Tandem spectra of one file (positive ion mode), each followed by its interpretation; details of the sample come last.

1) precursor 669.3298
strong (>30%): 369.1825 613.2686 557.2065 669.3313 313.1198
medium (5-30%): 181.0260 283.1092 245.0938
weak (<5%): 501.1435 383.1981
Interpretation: Precursor loses C4H8 to 613.2686. Candidate ion formulas, none certain: C41H46N2NaO5+ (score 0.16, explains 100%). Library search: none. Eluted at 8.8 min.

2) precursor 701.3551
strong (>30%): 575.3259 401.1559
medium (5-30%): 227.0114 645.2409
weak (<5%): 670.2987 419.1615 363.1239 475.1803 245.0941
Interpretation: Best ion formula, uncertain: C35H59O10P2+. This scan alone may not settle the call. (p = 0.73). Eluted at 8.9 min.
Peak assignments: m/z 575.3259 C29H53O7P2+

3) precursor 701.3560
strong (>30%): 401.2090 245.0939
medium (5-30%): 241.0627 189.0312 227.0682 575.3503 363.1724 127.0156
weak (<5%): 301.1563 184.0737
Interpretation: Best ion formula, uncertain: C35H59O10P2+. (p = 0.56). Eluted at 9.0 min.
Peak assignments: m/z 575.3503 C33H52O6P+; m/z 401.2090 C20H34O6P+; m/z 363.1724 C20H28O4P+; m/z 245.0939 C11H18O4P+; m/z 241.0627 C11H14O4P+; m/z 227.0682 C7H16O6P+; m/z 189.0312 C7H10O4P+; m/z 127.0156 C2H8O4P+

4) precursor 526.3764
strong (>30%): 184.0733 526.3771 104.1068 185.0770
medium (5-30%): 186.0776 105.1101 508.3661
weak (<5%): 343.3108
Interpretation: Ion formula C26H55NO7P+; adduct and structure open. Class: Glycerophospholipids. The selected precursor is its M+2 isotope peak. (p = 0.97). Eluted at 9.1 min.

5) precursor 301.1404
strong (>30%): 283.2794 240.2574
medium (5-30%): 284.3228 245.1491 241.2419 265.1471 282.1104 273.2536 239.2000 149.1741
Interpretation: Ion formula C16H22NaO4+; adduct and structure open. This ion alone may not settle the call. Eluted at 9.1 min.

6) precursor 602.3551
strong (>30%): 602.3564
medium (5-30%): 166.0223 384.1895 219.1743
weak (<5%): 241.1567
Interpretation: Likely Cn1c(=O)n(Cc2cc(C(C)(C)C)c(O)c(C(C)(C)C)c2)c(=O)n(Cc2cc(C(C)(C)C)c(O)c(C(C)(C)C)c2)c1=O (C34H49N3O5, [M+Na]+). Class: Benzene and substituted derivatives. (p = 0.77). Eluted at 9.3 min.
Peak assignments: m/z 602.3564 C34H49N3NaO5+ (precursor); m/z 384.1895 C19H27N3NaO4+; m/z 241.1567 C15H22NaO+; m/z 219.1743 C15H23O+ (piece *Cc1cc(C(C)(C)C)c(O)c(C(C)(C)C)c1); m/z 166.0223 C4H5N3NaO3+
Ranked candidates for C34H49N3O5 [M+Na]+: Cn1c(=O)n(Cc2cc(C(C)(C)C)c(O)c(C(C)(C)C)c2)c(=O)n(Cc2cc(C(C)(C)C)c(O)c(C(C)(C)C)c2)c1=O (0.77); not listed (0.23)

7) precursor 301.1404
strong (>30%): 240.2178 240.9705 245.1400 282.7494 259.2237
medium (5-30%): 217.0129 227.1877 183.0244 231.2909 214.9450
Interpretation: Ion formula C16H22NaO4+; adduct and structure open. This ion alone may not settle the call. Eluted at 9.5 min.

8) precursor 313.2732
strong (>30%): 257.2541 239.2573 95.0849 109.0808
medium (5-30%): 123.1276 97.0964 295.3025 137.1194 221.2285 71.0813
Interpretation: Best ion formula, uncertain: C19H37O3+. Eluted at 9.7 min.

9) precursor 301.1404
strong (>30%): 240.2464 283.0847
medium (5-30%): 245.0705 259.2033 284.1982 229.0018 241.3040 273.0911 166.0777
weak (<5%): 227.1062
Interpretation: Ion formula C16H22NaO4+; adduct and structure open. This ion alone may not settle the call. Eluted at 9.7 min.

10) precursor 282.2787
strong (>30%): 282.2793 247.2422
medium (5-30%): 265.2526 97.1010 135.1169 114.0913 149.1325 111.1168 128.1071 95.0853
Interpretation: Tentatively the lipid FA 18:1 amide (C18H35NO, [M+H]+). (p = 0.61). Eluted at 9.7 min.
Peak assignments: m/z 282.2793 C18H36NO+ (precursor); m/z 265.2526 C18H33O+; m/z 247.2422 C18H31+; m/z 149.1325 C11H17+; m/z 135.1169 C10H15+; m/z 128.1071 C7H14NO+; m/z 114.0913 C6H12NO+; m/z 111.1168 C8H15+; m/z 97.1010 C7H13+; m/z 95.0853 C7H11+

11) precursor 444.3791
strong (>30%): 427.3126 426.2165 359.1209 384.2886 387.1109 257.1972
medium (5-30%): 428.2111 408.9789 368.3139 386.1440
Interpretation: Best ion formula, uncertain: C24H50N3O4+. This scan alone may not settle the call. Eluted at 9.7 min.

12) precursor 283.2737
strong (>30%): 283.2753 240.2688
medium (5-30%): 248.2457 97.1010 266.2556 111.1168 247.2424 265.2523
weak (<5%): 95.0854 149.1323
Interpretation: Best ion formula, uncertain: C17H35N2O+. (p = 0.51). Eluted at 9.8 min.
Peak assignments: m/z 283.2753 C17H35N2O+ (precursor); m/z 240.2688 C16H34N+; m/z 111.1168 C8H15+; m/z 97.1010 C7H13+; m/z 95.0854 C7H11+
Ranked candidates for C17H34N2O [M+H]+: CCCCCCC=CCCCCCCCCNC(N)=O (in silico) (0.17); not listed (0.83)

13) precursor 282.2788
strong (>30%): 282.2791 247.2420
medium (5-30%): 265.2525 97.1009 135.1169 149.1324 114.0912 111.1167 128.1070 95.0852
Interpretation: Tentatively the lipid FA 18:1 amide (C18H35NO, [M+H]+). (p = 0.61). Eluted at 9.9 min.
Peak assignments: m/z 282.2791 C18H36NO+ (precursor); m/z 265.2525 C18H33O+; m/z 247.2420 C18H31+; m/z 149.1324 C11H17+; m/z 135.1169 C10H15+; m/z 128.1070 C7H14NO+; m/z 114.0912 C6H12NO+; m/z 111.1167 C8H15+; m/z 97.1009 C7H13+; m/z 95.0852 C7H11+

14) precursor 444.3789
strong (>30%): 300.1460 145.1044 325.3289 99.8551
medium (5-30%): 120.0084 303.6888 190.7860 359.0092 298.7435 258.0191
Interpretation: Best ion formula, uncertain: C24H50N3O4+. This scan alone may not settle the call. Eluted at 9.9 min.

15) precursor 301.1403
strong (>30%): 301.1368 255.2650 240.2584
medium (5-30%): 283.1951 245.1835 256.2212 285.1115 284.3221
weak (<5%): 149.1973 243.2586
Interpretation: Best ion formula, uncertain: C16H22NaO4+. This scan alone may not settle the call. Eluted at 9.9 min.

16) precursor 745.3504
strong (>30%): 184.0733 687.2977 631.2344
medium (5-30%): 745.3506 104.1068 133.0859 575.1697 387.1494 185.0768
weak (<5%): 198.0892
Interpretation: Low-mass fragments fit 133.0859 C6H13O3+, 104.1068 C5H14NO+. No formula scored well. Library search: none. Eluted at 10.0 min.

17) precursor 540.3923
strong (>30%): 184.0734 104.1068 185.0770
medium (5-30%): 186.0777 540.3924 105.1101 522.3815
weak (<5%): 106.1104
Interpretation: Ion C27H57NO7P+, likely [M+H]+ of C27H56NO7P; structure open. Class: Glycerophospholipids. The selected precursor is its M+2 isotope peak. (p = 0.77). Eluted at 10.0 min.

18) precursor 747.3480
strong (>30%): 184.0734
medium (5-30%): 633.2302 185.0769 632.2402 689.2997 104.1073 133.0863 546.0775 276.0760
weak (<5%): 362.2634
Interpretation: Low-mass fragments fit 133.0863 C6H13O3+, 104.1073 C5H14NO+. No formula scored well. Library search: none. Eluted at 10.0 min.

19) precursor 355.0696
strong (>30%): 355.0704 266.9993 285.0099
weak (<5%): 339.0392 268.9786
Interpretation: Likely siloxane background ion. (p = 0.95). Eluted at 10.2 min.

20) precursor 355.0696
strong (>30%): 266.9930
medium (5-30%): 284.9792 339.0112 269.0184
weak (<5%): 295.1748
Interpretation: Likely siloxane background ion. This scan alone may not settle the call. (p = 0.93). Eluted at 10.2 min.

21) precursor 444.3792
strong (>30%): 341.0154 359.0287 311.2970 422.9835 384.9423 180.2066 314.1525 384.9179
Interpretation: Likely siloxane background ion. This scan alone may not settle the call. (p = 0.93). Eluted at 10.2 min.

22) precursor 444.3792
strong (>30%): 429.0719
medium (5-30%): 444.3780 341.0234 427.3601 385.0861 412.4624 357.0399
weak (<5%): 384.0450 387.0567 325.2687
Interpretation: Likely siloxane background ion. This scan alone may not settle the call. (p = 0.93). Eluted at 10.2 min.

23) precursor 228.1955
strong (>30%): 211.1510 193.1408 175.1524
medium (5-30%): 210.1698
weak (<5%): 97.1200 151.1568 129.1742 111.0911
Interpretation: Best ion formula, uncertain: C13H26NO2+. This scan alone may not settle the call. Much of the strong signal is not assigned to this ion. Eluted at 10.3 min.

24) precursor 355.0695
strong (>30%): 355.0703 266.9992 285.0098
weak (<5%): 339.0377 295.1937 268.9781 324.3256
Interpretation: Likely siloxane background ion. (p = 0.95). Eluted at 10.4 min.

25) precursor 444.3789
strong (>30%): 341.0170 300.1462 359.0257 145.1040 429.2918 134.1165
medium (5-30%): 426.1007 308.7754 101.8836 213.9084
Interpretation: Likely siloxane background ion. This scan alone may not settle the call. (p = 0.93). Eluted at 10.4 min.

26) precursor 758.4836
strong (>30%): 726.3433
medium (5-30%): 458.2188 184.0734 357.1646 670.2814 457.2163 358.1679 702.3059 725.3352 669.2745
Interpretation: Best ion formula, uncertain: C44H64N5O6+. This ion alone may not settle the call. Much of the strong signal is not assigned to this ion. Eluted at 10.7 min.

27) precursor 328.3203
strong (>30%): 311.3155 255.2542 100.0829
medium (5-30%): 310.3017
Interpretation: Ion formula C20H42NO2+; adduct and structure open. This scan alone may not settle the call. Eluted at 10.9 min.

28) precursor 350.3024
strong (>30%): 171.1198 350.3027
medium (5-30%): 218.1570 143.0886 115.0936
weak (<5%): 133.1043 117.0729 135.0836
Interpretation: Ion formula C20H41NNaO2+; adduct and structure open. This ion alone may not settle the call. Much of the strong signal is not assigned to this ion. Eluted at 11.0 min.

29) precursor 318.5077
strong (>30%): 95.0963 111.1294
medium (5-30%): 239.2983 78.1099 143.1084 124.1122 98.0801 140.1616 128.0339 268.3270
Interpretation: No formula scored well. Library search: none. Eluted at 11.2 min.

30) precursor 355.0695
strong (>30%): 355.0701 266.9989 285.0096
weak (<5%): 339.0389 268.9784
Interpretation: Likely siloxane background ion. (p = 0.95). Eluted at 11.2 min.

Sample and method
Instrument: LTQ Velos ETD
Run type: pooled QC
Method: lipidomics LC-MS/MS positive mode
Title: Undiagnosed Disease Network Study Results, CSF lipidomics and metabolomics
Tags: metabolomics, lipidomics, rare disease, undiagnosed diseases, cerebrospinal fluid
